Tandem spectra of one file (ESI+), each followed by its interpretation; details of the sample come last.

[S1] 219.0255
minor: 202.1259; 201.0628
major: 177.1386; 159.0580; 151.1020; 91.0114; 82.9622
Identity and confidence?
Likely inorganic or metal-containing ion. A better scan would help confirm this. (p = 0.78). RT = 1.8 min

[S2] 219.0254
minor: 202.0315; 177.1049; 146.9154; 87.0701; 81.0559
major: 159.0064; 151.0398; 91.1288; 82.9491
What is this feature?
Likely inorganic or metal-containing ion. A better scan would help confirm this. (p = 0.78). RT = 1.8 min

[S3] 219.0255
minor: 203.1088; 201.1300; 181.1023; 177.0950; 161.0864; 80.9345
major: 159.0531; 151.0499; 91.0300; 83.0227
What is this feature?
Likely inorganic or metal-containing ion. A better scan would help confirm this. (p = 0.75). RT = 1.8 min

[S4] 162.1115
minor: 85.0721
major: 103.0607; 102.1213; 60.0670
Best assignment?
Tentative composition C7H16NO3+. A better scan would help confirm this. Much of the strong signal is not assigned to this ion. RT = 1.8 min

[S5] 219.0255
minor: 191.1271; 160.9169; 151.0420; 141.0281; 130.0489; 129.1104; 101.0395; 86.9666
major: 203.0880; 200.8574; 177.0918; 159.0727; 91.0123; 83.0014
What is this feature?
Likely inorganic or metal-containing ion. A better scan would help confirm this. (p = 0.75). RT = 1.8 min

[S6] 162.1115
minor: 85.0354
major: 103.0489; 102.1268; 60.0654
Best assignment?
Tentative composition C7H16NO3+. A better scan would help confirm this. Much of the strong signal is not assigned to this ion. RT = 1.8 min

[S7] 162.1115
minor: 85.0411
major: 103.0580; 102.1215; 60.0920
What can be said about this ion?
Composition C7H16NO3+; not identified further. A better scan would help confirm this. Much of the strong signal is not assigned to this ion. RT = 1.9 min

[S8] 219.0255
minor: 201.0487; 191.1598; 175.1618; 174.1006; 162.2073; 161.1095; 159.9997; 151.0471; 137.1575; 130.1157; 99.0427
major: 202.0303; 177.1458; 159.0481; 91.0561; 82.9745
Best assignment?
Likely inorganic or metal-containing ion. A better scan would help confirm this. (p = 0.76). RT = 1.9 min

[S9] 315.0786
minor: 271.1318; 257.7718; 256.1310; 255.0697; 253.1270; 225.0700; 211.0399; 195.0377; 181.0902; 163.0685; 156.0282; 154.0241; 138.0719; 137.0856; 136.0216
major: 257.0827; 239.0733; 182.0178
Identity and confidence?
Composition C10H16N2NaO8+; not identified further. A better scan would help confirm this. Much of the strong signal is not assigned to this ion. RT = 1.9 min

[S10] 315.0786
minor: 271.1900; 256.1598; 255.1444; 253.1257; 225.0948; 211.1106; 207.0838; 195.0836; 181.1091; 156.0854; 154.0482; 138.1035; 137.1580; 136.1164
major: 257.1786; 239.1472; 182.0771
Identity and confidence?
Tentative composition C10H16N2NaO8+. A better scan would help confirm this. Much of the strong signal is not assigned to this ion. RT = 1.9 min

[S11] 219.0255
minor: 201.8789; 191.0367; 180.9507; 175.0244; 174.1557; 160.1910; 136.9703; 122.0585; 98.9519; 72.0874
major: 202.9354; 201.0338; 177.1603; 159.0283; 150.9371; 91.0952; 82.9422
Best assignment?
Likely inorganic or metal-containing ion. A better scan would help confirm this. (p = 0.77). RT = 1.9 min

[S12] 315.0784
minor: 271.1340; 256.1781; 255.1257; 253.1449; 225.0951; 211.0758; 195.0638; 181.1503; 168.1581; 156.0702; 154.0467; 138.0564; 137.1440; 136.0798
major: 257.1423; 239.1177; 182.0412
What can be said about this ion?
Tentative composition C10H16N2NaO8+. A better scan would help confirm this. Much of the strong signal is not assigned to this ion. RT = 1.9 min

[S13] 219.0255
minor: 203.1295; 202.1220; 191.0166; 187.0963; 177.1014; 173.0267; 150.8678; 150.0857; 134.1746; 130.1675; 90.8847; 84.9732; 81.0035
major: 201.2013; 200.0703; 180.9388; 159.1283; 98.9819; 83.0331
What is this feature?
Likely inorganic or metal-containing ion. A better scan would help confirm this. (p = 0.77). RT = 1.9 min

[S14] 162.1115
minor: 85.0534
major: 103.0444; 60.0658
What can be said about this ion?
Tentative composition C7H16NO3+. Much of the strong signal is not assigned to this ion. RT = 1.9 min

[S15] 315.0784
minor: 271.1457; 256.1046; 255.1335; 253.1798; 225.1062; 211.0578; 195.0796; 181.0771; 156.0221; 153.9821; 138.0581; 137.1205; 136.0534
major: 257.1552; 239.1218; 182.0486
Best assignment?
Tentative composition C10H16N2NaO8+. A better scan would help confirm this. Much of the strong signal is not assigned to this ion. RT = 1.9 min

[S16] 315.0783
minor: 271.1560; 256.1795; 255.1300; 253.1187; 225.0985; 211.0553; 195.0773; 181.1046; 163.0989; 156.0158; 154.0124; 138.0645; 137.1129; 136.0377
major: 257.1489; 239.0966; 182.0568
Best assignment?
Tentative composition C10H16N2NaO8+. A better scan would help confirm this. Much of the strong signal is not assigned to this ion. RT = 1.9 min

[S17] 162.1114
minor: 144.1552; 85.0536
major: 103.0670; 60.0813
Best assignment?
Tentative composition C7H16NO3+. A better scan would help confirm this. (p = 0.67). RT = 1.9 min.
Assigned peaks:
60.0813 = C3H10N+

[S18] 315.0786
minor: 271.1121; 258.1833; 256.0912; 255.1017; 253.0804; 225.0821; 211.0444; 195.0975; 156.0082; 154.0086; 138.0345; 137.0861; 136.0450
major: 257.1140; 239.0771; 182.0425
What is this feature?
Composition C10H16N2NaO8+; not identified further. A better scan would help confirm this. Much of the strong signal is not assigned to this ion. RT = 1.9 min

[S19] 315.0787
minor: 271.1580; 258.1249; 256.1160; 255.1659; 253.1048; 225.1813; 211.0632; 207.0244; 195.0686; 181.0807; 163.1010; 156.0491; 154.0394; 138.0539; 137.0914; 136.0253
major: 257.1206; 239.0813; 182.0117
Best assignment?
Composition C10H16N2NaO8+; not identified further. A better scan would help confirm this. Much of the strong signal is not assigned to this ion. RT = 1.9 min

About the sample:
Species: Homo sapiens
MS platform: LTQ Orbitrap Velos (Thermo Scientific)
Sample: material: maternal plasma
Dataset: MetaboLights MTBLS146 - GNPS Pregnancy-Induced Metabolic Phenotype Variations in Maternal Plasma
